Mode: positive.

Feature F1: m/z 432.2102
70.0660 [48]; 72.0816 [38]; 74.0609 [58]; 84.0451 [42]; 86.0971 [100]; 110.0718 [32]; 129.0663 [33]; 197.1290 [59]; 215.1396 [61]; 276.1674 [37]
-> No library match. Formula: undetermined. Fragments with one fitting formula: 129.0663 C5H9N2O2+, 110.0718 C5H8N3+, 86.0971 C5H12N+, 84.0451 C4H6NO+, 74.0609 C3H8NO+, 72.0816 C4H10N+, 70.0660 C4H8N+. Often a marker: 110.0718 (histidine immonium), 86.0971 (leucine or isoleucine immonium), 84.0451 (glutamate or glutamine fragment); isomers are possible. tR 7.1 min.

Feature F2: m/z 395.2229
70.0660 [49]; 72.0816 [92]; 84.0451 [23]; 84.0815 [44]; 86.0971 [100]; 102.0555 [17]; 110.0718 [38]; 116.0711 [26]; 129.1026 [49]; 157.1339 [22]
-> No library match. Formula: undetermined. Fragments with one fitting formula: 116.0711 C5H10NO2+, 110.0718 C5H8N3+, 102.0555 C4H8NO2+, 86.0971 C5H12N+, 84.0815 C5H10N+, 84.0451 C4H6NO+, 72.0816 C4H10N+, 70.0660 C4H8N+. Often a marker: 110.0718 (histidine immonium), 86.0971 (leucine or isoleucine immonium), 84.0815 (lysine or pipecolate immonium); isomers are possible. tR 7.3 min.

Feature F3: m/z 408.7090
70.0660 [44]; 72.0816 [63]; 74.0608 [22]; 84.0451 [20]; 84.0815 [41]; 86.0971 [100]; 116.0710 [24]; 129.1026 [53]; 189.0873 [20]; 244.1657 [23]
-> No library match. Formula: undetermined. Fragments with one fitting formula: 116.0710 C5H10NO2+, 86.0971 C5H12N+, 84.0815 C5H10N+, 84.0451 C4H6NO+, 74.0608 C3H8NO+, 72.0816 C4H10N+, 70.0660 C4H8N+. Often a marker: 86.0971 (leucine or isoleucine immonium), 84.0815 (lysine or pipecolate immonium), 84.0451 (glutamate or glutamine fragment); isomers are possible. tR 7.0 min.

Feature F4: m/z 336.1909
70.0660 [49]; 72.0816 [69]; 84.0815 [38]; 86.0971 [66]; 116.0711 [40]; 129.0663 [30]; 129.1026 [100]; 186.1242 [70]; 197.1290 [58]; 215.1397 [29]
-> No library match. Formula: undetermined. Fragments with one fitting formula: 129.0663 C5H9N2O2+, 116.0711 C5H10NO2+, 86.0971 C5H12N+, 84.0815 C5H10N+, 72.0816 C4H10N+, 70.0660 C4H8N+. Often a marker: 86.0971 (leucine or isoleucine immonium), 84.0815 (lysine or pipecolate immonium), 70.0660 (proline immonium); isomers are possible. tR 7.0 min.

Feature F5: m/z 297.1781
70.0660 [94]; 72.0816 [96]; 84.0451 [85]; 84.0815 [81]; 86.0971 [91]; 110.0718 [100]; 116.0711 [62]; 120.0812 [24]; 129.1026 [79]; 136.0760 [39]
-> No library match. Formula: undetermined. Fragments with one fitting formula: 116.0711 C5H10NO2+, 86.0971 C5H12N+, 84.0815 C5H10N+, 84.0451 C4H6NO+, 72.0816 C4H10N+, 70.0660 C4H8N+. Often a marker: 86.0971 (leucine or isoleucine immonium), 84.0815 (lysine or pipecolate immonium), 84.0451 (glutamate or glutamine fragment); isomers are possible. tR 7.1 min.

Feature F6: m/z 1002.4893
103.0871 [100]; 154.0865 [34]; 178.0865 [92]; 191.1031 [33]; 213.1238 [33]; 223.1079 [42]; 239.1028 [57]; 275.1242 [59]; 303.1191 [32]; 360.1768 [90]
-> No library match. Formula: undetermined. Fragments with one fitting formula: 103.0871 C4H11N2O+. tR 7.5 min.

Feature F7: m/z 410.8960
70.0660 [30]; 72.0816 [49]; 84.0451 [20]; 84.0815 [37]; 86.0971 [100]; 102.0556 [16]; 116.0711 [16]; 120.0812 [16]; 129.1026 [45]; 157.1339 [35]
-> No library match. Formula: undetermined. Fragments with one fitting formula: 120.0812 C8H10N+, 116.0711 C5H10NO2+, 102.0556 C4H8NO2+, 86.0971 C5H12N+, 84.0815 C5H10N+, 84.0451 C4H6NO+, 72.0816 C4H10N+, 70.0660 C4H8N+. Often a marker: 120.0812 (phenylalanine immonium), 86.0971 (leucine or isoleucine immonium), 84.0815 (lysine or pipecolate immonium); isomers are possible. tR 7.4 min.

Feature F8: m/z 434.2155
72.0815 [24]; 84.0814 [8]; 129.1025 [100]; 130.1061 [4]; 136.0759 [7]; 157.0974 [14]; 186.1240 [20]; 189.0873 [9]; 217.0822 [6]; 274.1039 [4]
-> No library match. Formula: undetermined. Fragments with one fitting formula: 84.0814 C5H10N+, 72.0815 C4H10N+. tR 7.2 min.

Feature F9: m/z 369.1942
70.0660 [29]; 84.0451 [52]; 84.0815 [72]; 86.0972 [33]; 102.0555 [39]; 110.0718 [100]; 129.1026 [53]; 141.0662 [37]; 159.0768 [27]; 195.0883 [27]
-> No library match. Formula: undetermined. Fragments with one fitting formula: 159.0768 C6H11N2O3+, 141.0662 C6H9N2O2+, 110.0718 C5H8N3+, 102.0555 C4H8NO2+, 86.0972 C5H12N+, 84.0815 C5H10N+, 84.0451 C4H6NO+, 70.0660 C4H8N+. Often a marker: 110.0718 (histidine immonium), 86.0972 (leucine or isoleucine immonium), 84.0815 (lysine or pipecolate immonium); isomers are possible. tR 6.4 min.

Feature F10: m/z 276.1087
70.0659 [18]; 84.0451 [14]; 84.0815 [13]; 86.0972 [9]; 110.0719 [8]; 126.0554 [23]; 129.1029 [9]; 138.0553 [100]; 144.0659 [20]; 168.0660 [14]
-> [M+H-H2O]+ of C11H19NO8; a weak lead is N-Acetylmuramic Acid, CC(=O)NC1C(O)OC(CO)C(O)C1OC(C)C(=O)O or something close to it. tR 6.6 min.
Peaks:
  168.0660 = C8H10NO3+
  144.0659 = C6H10NO3+
  138.0553 = C7H8NO2+
  126.0554 = C6H8NO2+
  86.0972 = C5H12N+
  84.0815 = C5H10N+
  84.0451 = C4H6NO+
  70.0659 = C4H8N+
Chance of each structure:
  N-Acetylmuramic Acid, CC(=O)NC1C(O)OC(CO)C(O)C1OC(C)C(=O)O as [M+H-H2O]+ (0.50)
  CC(O)=NC1C2OCC(O2)C(O)C1OC(C)C(=O)O as [M+H]+ (0.20)
  C=CC(=O)N(C(C)=O)C1C(O)OC(CO)C(O)C1O as [M+H]+ (0.10)
  not listed (0.20)

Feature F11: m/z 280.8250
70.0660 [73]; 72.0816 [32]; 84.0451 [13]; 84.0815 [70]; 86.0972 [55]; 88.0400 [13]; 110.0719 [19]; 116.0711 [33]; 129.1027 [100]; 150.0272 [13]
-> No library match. Formula: undetermined. Fragments with one fitting formula: 72.0816 C4H10N+, 70.0660 C4H8N+. Often a marker: 70.0660 (proline immonium); isomers are possible. tR 7.1 min.

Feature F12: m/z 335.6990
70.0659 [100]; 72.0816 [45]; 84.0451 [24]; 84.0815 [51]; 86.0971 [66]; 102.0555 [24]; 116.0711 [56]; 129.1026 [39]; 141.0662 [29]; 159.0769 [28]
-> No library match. Formula: undetermined. Fragments with one fitting formula: 116.0711 C5H10NO2+, 102.0555 C4H8NO2+, 86.0971 C5H12N+, 84.0815 C5H10N+, 84.0451 C4H6NO+, 72.0816 C4H10N+, 70.0659 C4H8N+. Often a marker: 86.0971 (leucine or isoleucine immonium), 84.0815 (lysine or pipecolate immonium), 84.0451 (glutamate or glutamine fragment); isomers are possible. tR 7.3 min.

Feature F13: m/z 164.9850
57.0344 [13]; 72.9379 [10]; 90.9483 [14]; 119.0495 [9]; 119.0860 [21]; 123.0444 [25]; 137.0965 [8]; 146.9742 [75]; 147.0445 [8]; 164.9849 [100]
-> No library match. Formula: undetermined. Mass differences fit H2O to 146.9742. Fragments with one fitting formula: 57.0344 C3H5O+. tR 6.5 min.

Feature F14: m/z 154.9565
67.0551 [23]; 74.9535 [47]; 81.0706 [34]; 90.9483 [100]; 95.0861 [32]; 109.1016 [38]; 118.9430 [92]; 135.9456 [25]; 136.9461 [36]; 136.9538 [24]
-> Likely inorganic or metal-containing ion. tR 4.0 min.

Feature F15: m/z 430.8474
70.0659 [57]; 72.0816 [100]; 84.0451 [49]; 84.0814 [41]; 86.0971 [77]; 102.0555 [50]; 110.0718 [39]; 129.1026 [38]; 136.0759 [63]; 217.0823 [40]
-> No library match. Formula: undetermined. Fragments with one fitting formula: 110.0718 C5H8N3+, 102.0555 C4H8NO2+, 86.0971 C5H12N+, 84.0814 C5H10N+, 84.0451 C4H6NO+, 72.0816 C4H10N+, 70.0659 C4H8N+. Often a marker: 110.0718 (histidine immonium), 86.0971 (leucine or isoleucine immonium), 84.0814 (lysine or pipecolate immonium); isomers are possible. tR 7.1 min.

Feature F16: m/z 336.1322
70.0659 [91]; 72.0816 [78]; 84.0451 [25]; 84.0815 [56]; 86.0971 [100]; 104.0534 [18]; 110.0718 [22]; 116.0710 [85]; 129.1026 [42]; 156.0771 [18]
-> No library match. Formula candidates: C14H18N5O5+ (score 0.11, explains 93%). Fragments with one fitting formula: 156.0771 C6H10N3O2+, 116.0710 C5H10NO2+, 110.0718 C5H8N3+, 86.0971 C5H12N+, 84.0815 C5H10N+, 84.0451 C4H6NO+, 72.0816 C4H10N+, 70.0659 C4H8N+. Often a marker: 110.0718 (histidine immonium), 86.0971 (leucine or isoleucine immonium), 84.0815 (lysine or pipecolate immonium); isomers are possible. tR 7.3 min.

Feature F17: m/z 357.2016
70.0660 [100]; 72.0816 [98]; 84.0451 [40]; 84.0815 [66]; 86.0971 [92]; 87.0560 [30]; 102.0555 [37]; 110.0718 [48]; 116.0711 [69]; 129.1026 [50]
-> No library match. Formula: undetermined. Fragments with one fitting formula: 116.0711 C5H10NO2+, 110.0718 C5H8N3+, 102.0555 C4H8NO2+, 87.0560 C3H7N2O+, 86.0971 C5H12N+, 84.0815 C5H10N+, 84.0451 C4H6NO+, 72.0816 C4H10N+, 70.0660 C4H8N+. Often a marker: 110.0718 (histidine immonium), 86.0971 (leucine or isoleucine immonium), 84.0815 (lysine or pipecolate immonium); isomers are possible. tR 7.3 min.

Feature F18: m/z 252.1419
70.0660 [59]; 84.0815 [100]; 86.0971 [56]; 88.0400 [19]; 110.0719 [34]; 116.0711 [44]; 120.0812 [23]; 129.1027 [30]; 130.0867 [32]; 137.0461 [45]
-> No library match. Formula candidates: C14H22NOS+ (score 0.19, explains 41%). Fragments with one fitting formula: 120.0812 C8H10N+, 110.0719 C5H8N3+, 86.0971 C5H12N+, 84.0815 C5H10N+, 70.0660 C4H8N+. Often a marker: 120.0812 (phenylalanine immonium), 110.0719 (histidine immonium), 86.0971 (leucine or isoleucine immonium); isomers are possible. tR 7.3 min.

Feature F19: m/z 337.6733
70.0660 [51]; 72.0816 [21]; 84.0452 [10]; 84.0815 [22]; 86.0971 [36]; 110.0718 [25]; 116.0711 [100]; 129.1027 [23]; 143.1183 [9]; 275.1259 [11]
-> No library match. Formula: undetermined. Fragments with one fitting formula: 116.0711 C5H10NO2+, 110.0718 C5H8N3+, 86.0971 C5H12N+, 84.0815 C5H10N+, 84.0452 C4H6NO+, 72.0816 C4H10N+, 70.0660 C4H8N+. Often a marker: 110.0718 (histidine immonium), 86.0971 (leucine or isoleucine immonium), 84.0815 (lysine or pipecolate immonium); isomers are possible. tR 6.7 min.

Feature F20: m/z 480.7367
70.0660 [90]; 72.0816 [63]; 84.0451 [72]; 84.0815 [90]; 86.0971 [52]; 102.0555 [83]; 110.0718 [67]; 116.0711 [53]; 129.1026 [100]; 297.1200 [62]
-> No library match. Formula: undetermined. Fragments with one fitting formula: 116.0711 C5H10NO2+, 110.0718 C5H8N3+, 102.0555 C4H8NO2+, 86.0971 C5H12N+, 84.0815 C5H10N+, 84.0451 C4H6NO+, 72.0816 C4H10N+, 70.0660 C4H8N+. Often a marker: 110.0718 (histidine immonium), 86.0971 (leucine or isoleucine immonium), 84.0815 (lysine or pipecolate immonium); isomers are possible. tR 6.9 min.

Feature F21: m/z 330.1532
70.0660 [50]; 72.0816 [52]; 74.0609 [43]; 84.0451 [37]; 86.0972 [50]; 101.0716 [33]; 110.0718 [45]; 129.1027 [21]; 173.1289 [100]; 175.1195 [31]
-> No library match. Formula: undetermined. Fragments with one fitting formula: 110.0718 C5H8N3+, 101.0716 C4H9N2O+, 86.0972 C5H12N+, 84.0451 C4H6NO+, 74.0609 C3H8NO+, 72.0816 C4H10N+, 70.0660 C4H8N+. Often a marker: 110.0718 (histidine immonium), 86.0972 (leucine or isoleucine immonium), 84.0451 (glutamate or glutamine fragment); isomers are possible. tR 6.6 min.

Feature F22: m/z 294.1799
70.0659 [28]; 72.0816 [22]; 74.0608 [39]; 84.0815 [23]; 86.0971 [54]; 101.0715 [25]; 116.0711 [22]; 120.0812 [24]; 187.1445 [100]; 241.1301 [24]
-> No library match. Formula: undetermined. Fragments with one fitting formula: 120.0812 C8H10N+, 116.0711 C5H10NO2+, 101.0715 C4H9N2O+, 86.0971 C5H12N+, 84.0815 C5H10N+, 74.0608 C3H8NO+, 72.0816 C4H10N+, 70.0659 C4H8N+. Often a marker: 120.0812 (phenylalanine immonium), 86.0971 (leucine or isoleucine immonium), 84.0815 (lysine or pipecolate immonium); isomers are possible. tR 7.0 min.

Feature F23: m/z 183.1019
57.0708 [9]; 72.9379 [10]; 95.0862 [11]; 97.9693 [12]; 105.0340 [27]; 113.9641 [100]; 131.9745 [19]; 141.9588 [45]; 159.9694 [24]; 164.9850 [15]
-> C10H15O3+; most likely C10H14O3 as [M+H]+. No structure assigned. Much of the strong signal is not assigned to this ion. tR 1.8 min.

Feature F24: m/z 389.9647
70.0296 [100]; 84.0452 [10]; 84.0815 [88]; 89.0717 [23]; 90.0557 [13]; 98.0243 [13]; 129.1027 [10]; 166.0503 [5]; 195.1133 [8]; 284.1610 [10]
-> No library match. Formula candidates: C16H10BrClN3O2+ (score 0.45, explains 59%). Fragments with one fitting formula: 98.0243 C4H4NO2+, 90.0557 C3H8NO2+, 89.0717 C3H9N2O+, 84.0815 C5H10N+, 84.0452 C4H6NO+, 70.0296 C3H4NO+. Often a marker: 84.0815 (lysine or pipecolate immonium); isomers are possible. tR 6.3 min.

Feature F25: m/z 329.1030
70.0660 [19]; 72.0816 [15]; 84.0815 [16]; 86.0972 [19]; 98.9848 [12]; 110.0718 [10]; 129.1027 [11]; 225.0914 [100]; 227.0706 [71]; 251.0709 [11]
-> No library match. Formula: undetermined. Fragments with one fitting formula: 110.0718 C5H8N3+, 86.0972 C5H12N+, 84.0815 C5H10N+, 72.0816 C4H10N+, 70.0660 C4H8N+. Often a marker: 86.0972 (leucine or isoleucine immonium), 84.0815 (lysine or pipecolate immonium), 70.0660 (proline immonium); isomers are possible. tR 6.9 min.

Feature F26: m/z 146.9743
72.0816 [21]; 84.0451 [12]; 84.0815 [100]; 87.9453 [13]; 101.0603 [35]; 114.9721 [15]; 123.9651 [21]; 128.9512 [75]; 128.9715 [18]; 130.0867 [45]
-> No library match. Formula: undetermined. tR 6.5 min.

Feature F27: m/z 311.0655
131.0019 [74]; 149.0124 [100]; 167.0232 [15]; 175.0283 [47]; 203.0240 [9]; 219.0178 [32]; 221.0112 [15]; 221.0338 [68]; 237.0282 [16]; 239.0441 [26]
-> Likely metal adduct ion. tR 1.5 min.

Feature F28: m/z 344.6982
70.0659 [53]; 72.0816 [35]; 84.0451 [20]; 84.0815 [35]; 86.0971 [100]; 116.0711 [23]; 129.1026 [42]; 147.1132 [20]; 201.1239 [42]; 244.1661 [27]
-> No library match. Formula: undetermined. Fragments with one fitting formula: 116.0711 C5H10NO2+, 86.0971 C5H12N+, 84.0815 C5H10N+, 84.0451 C4H6NO+, 72.0816 C4H10N+, 70.0659 C4H8N+. Often a marker: 86.0971 (leucine or isoleucine immonium), 84.0815 (lysine or pipecolate immonium), 84.0451 (glutamate or glutamine fragment); isomers are possible. tR 7.4 min.

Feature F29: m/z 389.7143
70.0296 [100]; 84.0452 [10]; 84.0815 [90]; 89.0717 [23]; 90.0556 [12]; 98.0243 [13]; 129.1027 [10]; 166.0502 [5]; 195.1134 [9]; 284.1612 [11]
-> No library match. Formula: undetermined. Fragments with one fitting formula: 98.0243 C4H4NO2+, 90.0556 C3H8NO2+, 89.0717 C3H9N2O+, 84.0815 C5H10N+, 84.0452 C4H6NO+, 70.0296 C3H4NO+. Often a marker: 84.0815 (lysine or pipecolate immonium); isomers are possible. tR 6.3 min.

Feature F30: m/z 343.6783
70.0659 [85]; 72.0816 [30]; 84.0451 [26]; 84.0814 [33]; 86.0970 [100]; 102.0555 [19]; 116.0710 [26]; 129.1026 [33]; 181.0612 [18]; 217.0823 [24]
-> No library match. Formula: undetermined. Fragments with one fitting formula: 116.0710 C5H10NO2+, 102.0555 C4H8NO2+, 86.0970 C5H12N+, 84.0814 C5H10N+, 84.0451 C4H6NO+, 72.0816 C4H10N+, 70.0659 C4H8N+. Often a marker: 86.0970 (leucine or isoleucine immonium), 84.0814 (lysine or pipecolate immonium), 84.0451 (glutamate or glutamine fragment); isomers are possible. tR 7.4 min.

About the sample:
Species: Mus musculus
Instrument: Q-Exactive
Study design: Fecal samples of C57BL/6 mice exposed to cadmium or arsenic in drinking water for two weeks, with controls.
Sample metadata: material: feces; time: 2 weeks exposure; medium: drinking water; method: nanoLC Q-Exactive positive DDA; strain: C57BL/6
Project: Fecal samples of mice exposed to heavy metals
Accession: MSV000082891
